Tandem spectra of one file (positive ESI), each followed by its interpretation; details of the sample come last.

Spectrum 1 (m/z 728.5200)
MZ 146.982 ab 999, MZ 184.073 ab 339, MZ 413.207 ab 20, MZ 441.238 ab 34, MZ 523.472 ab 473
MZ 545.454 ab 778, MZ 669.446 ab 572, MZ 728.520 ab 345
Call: Likely formula C38H76NO8P ([M+Na]+, ion C38H76NNaO8P+). Confidence 0.90. RT 52.0 min.
Peak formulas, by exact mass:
  m/z 146.982 C2H5NaO4P+
  m/z 669.446 C35H67NaO8P+ loss of C3H9N
  m/z 728.520 precursor

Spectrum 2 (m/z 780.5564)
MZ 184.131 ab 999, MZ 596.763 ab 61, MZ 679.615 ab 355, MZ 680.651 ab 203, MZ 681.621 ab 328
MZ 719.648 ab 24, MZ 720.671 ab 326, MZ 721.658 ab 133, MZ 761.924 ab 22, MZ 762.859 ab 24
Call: Best ion formula, uncertain: C44H79NO8P+. This scan alone may not settle the call. Some main peaks are unassigned, so the spectrum may be mixed. RT 51.3 min.

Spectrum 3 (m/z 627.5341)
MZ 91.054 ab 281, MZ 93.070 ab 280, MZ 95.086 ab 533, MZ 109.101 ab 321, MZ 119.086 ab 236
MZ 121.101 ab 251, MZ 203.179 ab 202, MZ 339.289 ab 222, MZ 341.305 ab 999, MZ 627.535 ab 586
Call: Best ion formula, uncertain: C41H71O4+. RT 51.4 min.
Peak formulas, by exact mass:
  m/z 91.054 C7H7+
  m/z 93.070 C7H9+
  m/z 95.086 C7H11+
  m/z 109.101 C8H13+
  m/z 119.086 C9H11+
  m/z 121.101 C9H13+
  m/z 203.179 C15H23+
  m/z 339.289 C21H39O3+
  m/z 341.305 C21H41O3+
  m/z 627.535 precursor

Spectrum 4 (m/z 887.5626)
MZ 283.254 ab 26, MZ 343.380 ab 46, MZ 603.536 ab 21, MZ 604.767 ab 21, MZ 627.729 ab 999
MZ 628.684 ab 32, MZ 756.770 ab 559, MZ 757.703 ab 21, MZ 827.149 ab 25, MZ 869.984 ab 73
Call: Best ion formula, uncertain: C47H84O13P+. This scan alone may not settle the call. Some main peaks are unassigned, so the spectrum may be mixed. RT 52.0 min.

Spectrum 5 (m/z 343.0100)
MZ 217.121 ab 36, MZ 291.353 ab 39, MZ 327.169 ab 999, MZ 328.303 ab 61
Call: Reads as inorganic or metal-containing ion. This scan alone may not settle the call. Confidence 0.78. RT 51.4 min.

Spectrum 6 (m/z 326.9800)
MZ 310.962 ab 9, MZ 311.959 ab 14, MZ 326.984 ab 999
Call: Reads as inorganic or metal-containing ion. This scan alone may not settle the call. Confidence 0.77. RT 51.4 min.

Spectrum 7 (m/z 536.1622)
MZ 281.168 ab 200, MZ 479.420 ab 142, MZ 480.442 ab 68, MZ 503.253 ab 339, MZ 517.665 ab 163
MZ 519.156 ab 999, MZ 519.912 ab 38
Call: Reads as siloxane background ion. This scan alone may not settle the call. Confidence 0.93. RT 51.8 min.

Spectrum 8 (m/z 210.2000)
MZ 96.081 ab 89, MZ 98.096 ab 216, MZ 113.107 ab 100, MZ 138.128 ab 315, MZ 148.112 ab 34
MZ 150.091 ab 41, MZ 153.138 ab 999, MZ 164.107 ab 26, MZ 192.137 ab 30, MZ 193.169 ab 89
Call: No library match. No confident formula. RT 51.6 min.

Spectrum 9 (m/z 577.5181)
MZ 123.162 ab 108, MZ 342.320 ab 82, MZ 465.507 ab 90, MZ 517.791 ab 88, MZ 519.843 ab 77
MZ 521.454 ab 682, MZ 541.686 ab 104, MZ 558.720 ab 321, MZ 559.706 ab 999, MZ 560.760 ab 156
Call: Composition C37H69O4+; not identified further. This scan alone may not settle the call. RT 52.0 min.

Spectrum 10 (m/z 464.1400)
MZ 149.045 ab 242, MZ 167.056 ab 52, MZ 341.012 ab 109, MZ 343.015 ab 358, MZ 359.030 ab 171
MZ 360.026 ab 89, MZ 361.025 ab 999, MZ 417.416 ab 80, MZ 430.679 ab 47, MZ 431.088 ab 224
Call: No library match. Tentative formulas, best first: C18H26NO13+ 0.11. RT 51.3 min.

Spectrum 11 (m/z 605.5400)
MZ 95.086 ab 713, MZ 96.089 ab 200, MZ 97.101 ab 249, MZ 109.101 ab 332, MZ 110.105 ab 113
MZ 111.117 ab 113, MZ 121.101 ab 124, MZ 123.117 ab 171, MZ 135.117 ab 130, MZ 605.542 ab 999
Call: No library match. No confident formula. Small ions: 135.117 C10H15+, 123.117 C9H15+, 121.101 C9H13+, 111.117 C8H15+, 109.101 C8H13+, 97.101 C7H13+, 95.086 C7H11+. RT 51.9 min.

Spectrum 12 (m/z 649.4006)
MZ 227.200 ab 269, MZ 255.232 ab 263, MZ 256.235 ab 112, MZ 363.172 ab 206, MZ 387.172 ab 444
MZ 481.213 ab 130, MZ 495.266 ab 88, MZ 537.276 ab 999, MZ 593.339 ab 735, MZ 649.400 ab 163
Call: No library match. Tentative formulas, best first: C40H58O5P+ 0.10. Neutral losses: C4H8 to 593.339. RT 51.3 min.

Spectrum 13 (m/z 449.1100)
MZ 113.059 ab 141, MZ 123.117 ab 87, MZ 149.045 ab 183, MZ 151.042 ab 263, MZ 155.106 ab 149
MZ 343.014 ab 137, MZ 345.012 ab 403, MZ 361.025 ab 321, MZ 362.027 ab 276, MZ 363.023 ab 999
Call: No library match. No confident formula. Small ions: 123.117 C9H15+. RT 51.4 min.

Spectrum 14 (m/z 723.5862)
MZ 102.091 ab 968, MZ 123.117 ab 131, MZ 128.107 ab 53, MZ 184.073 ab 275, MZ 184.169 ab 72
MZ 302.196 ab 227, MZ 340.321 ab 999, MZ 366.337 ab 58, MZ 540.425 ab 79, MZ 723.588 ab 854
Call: Likely formula C42H78N2O7 ([M+H]+, ion C42H79N2O7+). Confidence 0.75. RT 52.0 min.
Peak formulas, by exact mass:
  m/z 102.091 C5H12NO+
  m/z 123.117 C9H15+
  m/z 128.107 C7H14NO+
  m/z 184.073 C9H12O4+•
  m/z 184.169 C11H22NO+
  m/z 302.196 C15H28NO5+
  m/z 340.321 C21H42NO2+
  m/z 366.337 C23H44NO2+
  m/z 540.425 C31H58NO6+
  m/z 723.588 precursor
Structure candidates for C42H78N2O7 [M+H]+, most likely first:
  CCCCCCCCCCCCCCCC(=O)OCCN1C(C)(C)CC(OC(=O)CCC(=O)OC2CC(C)(C)N(CCO)C(C)(C)C2)CC1(C)C (in silico), p=0.19
  none of these, p=0.81

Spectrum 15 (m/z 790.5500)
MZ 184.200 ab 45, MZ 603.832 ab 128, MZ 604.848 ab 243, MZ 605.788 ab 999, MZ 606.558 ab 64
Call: Best ion formula, uncertain: C42H79NO10P+. The selected precursor is its M+2 isotope peak. RT 51.9 min.

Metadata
Organism: Homo sapiens
Acquired on: LTQ Orbitrap Velos
Study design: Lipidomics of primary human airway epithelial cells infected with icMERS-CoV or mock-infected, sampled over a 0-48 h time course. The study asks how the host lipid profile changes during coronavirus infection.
This injection: treatment: mock infection; material: primary human airway epithelial cells; method: lipidomics LC-MS/MS positive mode, HSS T3 column, LTQ Orbitrap Velos; time: 48 h
Project: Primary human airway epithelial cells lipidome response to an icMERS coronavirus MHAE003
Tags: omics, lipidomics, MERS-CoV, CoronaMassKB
